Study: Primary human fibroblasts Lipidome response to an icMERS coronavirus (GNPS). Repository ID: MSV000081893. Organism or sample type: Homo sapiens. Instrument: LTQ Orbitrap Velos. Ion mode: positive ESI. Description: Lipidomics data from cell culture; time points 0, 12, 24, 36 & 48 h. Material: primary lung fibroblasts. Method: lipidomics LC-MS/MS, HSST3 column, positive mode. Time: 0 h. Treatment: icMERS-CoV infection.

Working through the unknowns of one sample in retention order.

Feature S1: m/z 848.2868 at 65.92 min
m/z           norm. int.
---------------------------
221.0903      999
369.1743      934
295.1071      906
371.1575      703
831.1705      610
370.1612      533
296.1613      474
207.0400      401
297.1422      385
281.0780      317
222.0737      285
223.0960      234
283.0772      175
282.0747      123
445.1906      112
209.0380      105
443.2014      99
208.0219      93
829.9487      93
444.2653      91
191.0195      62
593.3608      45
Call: Likely siloxane background ion. A better scan would help confirm this. Estimated probability 0.93.

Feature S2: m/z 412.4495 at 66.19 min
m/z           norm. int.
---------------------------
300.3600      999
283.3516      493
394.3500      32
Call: The ion is C27H58NO+. A better scan would help confirm this.

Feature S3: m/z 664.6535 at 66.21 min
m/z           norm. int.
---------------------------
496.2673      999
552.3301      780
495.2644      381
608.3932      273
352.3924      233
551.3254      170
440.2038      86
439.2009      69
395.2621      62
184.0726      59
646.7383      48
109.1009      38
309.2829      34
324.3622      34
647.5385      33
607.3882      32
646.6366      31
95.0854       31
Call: Best ion formula, uncertain: C43H86NO3+.

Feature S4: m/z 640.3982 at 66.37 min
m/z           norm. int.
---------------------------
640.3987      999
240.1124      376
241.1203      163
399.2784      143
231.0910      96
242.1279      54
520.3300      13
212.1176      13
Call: [M+H]+ of C42H49N5O; a weak lead is CCCCCCCCCCCCc1ccc(Nc2ccc3ccccc3c2N=Nc2cc(C)c(N=Nc3ccccc3)cc2OC)cc1 or something close to it. Likely class: Naphthalenes. Estimated probability 0.52.
Ranked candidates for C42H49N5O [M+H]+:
0.28 CCCCCCCCCCCCc1ccc(Nc2ccc3ccccc3c2N=Nc2cc(C)c(N=Nc3ccccc3)cc2OC)cc1
0.72 other
Assigned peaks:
231.0910: C16H11N2+
240.1124: C14H14N3O+
241.1203: C14H15N3O+•
242.1279: C14H16N3O+
399.2784: C28H35N2+
640.3987: C42H50N5O+ (precursor)

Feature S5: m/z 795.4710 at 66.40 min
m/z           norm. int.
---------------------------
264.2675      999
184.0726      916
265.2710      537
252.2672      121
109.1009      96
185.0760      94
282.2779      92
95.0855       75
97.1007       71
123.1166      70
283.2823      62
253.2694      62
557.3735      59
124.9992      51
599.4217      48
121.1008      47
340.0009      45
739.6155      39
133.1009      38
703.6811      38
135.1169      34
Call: Fragments with one fitting formula: 123.1166 C9H15+, 109.1009 C8H13+, 97.1007 C7H13+, 95.0855 C7H11+. No formula scored well. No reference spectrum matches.

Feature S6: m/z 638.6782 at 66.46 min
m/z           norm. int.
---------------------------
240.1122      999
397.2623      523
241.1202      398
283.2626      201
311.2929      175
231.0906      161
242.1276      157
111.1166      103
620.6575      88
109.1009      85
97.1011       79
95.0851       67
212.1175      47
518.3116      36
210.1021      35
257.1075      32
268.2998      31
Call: Best ion formula, uncertain: C42H88NO2+. A better scan would help confirm this.

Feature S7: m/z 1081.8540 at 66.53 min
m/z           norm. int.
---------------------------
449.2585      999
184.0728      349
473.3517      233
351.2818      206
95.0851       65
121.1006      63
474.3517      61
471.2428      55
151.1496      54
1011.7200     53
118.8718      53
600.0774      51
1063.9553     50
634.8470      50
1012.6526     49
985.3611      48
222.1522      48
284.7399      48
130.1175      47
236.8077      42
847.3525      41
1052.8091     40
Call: Fragments with one fitting formula: 121.1006 C9H13+, 95.0851 C7H11+. No formula scored well. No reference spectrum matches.

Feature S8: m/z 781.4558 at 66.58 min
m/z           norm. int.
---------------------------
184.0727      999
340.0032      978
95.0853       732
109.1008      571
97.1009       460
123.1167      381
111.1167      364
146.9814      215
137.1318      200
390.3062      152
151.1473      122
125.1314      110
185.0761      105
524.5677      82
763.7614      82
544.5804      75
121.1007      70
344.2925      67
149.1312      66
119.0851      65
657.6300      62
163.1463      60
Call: Fragments with one fitting formula: 151.1473 C11H19+, 137.1318 C10H17+, 123.1167 C9H15+, 121.1007 C9H13+, 119.0851 C9H11+, 111.1167 C8H15+, 109.1008 C8H13+, 97.1009 C7H13+, 95.0853 C7H11+. No formula scored well. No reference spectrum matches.

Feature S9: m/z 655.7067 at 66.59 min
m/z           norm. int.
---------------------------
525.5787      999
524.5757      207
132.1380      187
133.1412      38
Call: Likely inorganic or metal-containing ion. Estimated probability 0.80.

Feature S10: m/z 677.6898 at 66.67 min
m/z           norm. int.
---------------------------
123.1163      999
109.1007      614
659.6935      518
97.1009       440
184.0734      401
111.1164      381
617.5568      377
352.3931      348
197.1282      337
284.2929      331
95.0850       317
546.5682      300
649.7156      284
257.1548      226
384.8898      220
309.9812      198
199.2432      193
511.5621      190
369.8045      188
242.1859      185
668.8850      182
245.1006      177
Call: Fragments with one fitting formula: 123.1163 C9H15+, 111.1164 C8H15+, 109.1007 C8H13+, 97.1009 C7H13+, 95.0850 C7H11+. No formula scored well. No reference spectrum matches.

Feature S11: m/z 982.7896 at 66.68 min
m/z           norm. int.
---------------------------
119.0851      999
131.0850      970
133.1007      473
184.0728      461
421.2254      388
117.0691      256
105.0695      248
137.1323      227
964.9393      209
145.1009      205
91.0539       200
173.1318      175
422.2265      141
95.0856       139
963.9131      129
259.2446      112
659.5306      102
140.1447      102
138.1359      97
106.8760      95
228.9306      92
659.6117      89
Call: Fragments with one fitting formula: 173.1318 C13H17+, 145.1009 C11H13+, 137.1323 C10H17+, 133.1007 C10H13+, 131.0850 C10H11+, 119.0851 C9H11+, 117.0691 C9H9+, 105.0695 C8H9+, 95.0856 C7H11+, 91.0539 C7H7+. No formula scored well. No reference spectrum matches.

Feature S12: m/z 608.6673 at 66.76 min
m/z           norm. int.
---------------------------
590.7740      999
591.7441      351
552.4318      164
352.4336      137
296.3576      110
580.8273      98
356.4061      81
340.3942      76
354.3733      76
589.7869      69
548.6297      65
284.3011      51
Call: Best ion formula, uncertain: C41H86NO+. A better scan would help confirm this.

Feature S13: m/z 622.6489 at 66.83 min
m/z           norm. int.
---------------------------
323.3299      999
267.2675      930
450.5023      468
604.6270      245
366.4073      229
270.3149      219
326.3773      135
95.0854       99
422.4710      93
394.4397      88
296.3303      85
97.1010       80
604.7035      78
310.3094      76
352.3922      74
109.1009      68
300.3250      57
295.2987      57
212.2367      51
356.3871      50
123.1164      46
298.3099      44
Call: C41H84NO2+; most likely C41H83NO2 as [M+H]+. No structure assigned. Estimated probability 0.77.
Assigned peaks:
95.0854: C7H11+
97.1010: C7H13+
109.1009: C8H13+
123.1164: C9H15+
212.2367: C14H30N+
267.2675: C18H35O+
270.3149: C18H40N+
295.2987: C20H39O+
296.3303: C20H42N+
298.3099: C19H40NO+
300.3250: C19H42NO+
310.3094: C20H40NO+
323.3299: C22H43O+
326.3773: C22H48N+
352.3922: C24H50N+
356.3871: C23H50NO+
366.4073: C25H52N+
394.4397: C27H56N+
422.4710: C29H60N+
450.5023: C31H64N+ (C10H20O2 lost)

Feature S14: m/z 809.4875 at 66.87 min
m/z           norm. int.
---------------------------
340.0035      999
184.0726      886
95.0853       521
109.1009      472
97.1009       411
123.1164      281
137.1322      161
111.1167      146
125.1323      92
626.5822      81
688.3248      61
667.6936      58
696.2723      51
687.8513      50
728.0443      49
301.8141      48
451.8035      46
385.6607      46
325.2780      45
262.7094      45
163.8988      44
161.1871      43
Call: Fragments with one fitting formula: 137.1322 C10H17+, 125.1323 C9H17+, 123.1164 C9H15+, 111.1167 C8H15+, 109.1009 C8H13+, 97.1009 C7H13+, 95.0853 C7H11+. No formula scored well. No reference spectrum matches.

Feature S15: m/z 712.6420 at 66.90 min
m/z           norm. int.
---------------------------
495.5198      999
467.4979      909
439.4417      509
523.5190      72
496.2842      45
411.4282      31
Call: The ion is C43H86NO6+. A better scan would help confirm this.

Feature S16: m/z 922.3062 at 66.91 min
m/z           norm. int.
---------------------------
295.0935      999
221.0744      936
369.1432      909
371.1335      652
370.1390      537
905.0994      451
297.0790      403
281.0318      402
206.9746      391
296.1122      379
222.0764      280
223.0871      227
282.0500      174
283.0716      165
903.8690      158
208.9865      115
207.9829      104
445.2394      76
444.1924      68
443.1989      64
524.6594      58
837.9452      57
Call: Likely siloxane background ion. A better scan would help confirm this. Estimated probability 0.93.

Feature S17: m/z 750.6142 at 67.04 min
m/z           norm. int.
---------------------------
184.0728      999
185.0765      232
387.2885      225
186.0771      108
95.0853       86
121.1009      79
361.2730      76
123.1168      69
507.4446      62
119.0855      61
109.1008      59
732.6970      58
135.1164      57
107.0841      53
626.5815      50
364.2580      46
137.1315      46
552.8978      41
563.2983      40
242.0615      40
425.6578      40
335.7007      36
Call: Fragments with one fitting formula: 135.1164 C10H15+, 123.1168 C9H15+, 121.1009 C9H13+, 119.0855 C9H11+, 109.1008 C8H13+, 95.0853 C7H11+. No formula scored well. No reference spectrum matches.

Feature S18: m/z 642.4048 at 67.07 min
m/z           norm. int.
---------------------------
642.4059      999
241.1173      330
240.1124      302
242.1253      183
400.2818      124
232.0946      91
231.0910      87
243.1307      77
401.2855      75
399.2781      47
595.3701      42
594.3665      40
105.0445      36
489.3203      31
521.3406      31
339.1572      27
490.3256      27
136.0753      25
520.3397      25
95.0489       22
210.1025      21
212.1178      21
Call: Fragments with one fitting formula: 136.0753 C8H10NO+, 105.0445 C6H5N2+, 95.0489 C6H7O+. No formula scored well. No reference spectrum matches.

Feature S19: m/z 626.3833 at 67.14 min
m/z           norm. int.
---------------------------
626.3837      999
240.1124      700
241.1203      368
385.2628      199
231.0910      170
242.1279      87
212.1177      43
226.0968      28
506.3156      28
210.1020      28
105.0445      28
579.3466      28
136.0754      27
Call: Best ion formula, uncertain: C41H48N5O+. Estimated probability 0.51.
Assigned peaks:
212.1177: C13H14N3+
226.0968: C13H12N3O+
231.0910: C16H11N2+
240.1124: C14H14N3O+
241.1203: C14H15N3O+•
242.1279: C14H16N3O+
385.2628: C27H33N2+
626.3837: C41H48N5O+ (precursor)

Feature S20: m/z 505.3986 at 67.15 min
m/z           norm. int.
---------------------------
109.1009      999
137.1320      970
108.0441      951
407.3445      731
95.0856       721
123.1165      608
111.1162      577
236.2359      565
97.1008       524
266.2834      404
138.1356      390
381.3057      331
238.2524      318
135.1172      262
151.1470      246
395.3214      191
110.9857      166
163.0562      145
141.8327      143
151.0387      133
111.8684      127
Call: Fragments with one fitting formula: 137.1320 C10H17+, 123.1165 C9H15+, 111.1162 C8H15+, 109.1009 C8H13+, 108.0441 C6H6NO+, 97.1008 C7H13+, 95.0856 C7H11+. Formula candidates: C30H53N2O4+ (64% of fragment height). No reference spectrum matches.

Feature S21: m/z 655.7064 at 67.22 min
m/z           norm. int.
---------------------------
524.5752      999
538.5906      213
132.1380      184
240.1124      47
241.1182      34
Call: Likely inorganic or metal-containing ion. Estimated probability 0.80.

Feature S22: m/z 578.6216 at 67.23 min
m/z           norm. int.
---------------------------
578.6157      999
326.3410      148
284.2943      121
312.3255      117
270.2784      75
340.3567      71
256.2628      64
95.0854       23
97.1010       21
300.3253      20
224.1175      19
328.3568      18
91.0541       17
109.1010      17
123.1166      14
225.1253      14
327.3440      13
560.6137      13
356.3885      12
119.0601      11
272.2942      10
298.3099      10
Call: Formula candidates: C39H80NO+ (87% of fragment height). The first would be C39H79NO as [M+H]+. If C39H80NO+: fragments: 560.6137 C39H78N+, 356.3885 C23H50NO+, 340.3567 C22H46NO+, 328.3568 C21H46NO+, 326.3410 C21H44NO+, 312.3255 C20H42NO+, 300.3253 C19H42NO+, 298.3099 C19H40NO+, 284.2943 C18H38NO+, 272.2942 C17H38NO+, 270.2784 C17H36NO+, 256.2628 C16H34NO+, 123.1166 C9H15+, 109.1010 C8H13+, 97.1010 C7H13+, 95.0854 C7H11+. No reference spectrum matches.
